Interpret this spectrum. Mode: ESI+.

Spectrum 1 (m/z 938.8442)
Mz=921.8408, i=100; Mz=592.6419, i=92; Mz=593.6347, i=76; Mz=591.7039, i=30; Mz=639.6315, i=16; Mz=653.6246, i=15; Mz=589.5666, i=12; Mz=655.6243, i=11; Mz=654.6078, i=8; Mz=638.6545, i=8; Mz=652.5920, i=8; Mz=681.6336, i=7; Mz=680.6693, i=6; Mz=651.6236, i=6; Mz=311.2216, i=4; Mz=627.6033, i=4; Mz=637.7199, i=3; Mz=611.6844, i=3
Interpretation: Ion formula probably C61H110NO5+. The selected precursor is its M+2 isotope peak. Eluted at 72.1 min.

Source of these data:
Organism or sample type: Homo sapiens
Acquired on: LTQ Orbitrap Velos
Study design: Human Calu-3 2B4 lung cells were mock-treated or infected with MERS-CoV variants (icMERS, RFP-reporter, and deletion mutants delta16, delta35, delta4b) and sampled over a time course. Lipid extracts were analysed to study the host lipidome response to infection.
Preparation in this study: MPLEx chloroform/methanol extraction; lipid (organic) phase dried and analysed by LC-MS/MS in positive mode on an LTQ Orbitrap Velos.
Material: Calu-3 2B4 cells
Time: 3 hours
Method: lipidomics, positive mode
Treatment: icMERS-CoV infection
Title: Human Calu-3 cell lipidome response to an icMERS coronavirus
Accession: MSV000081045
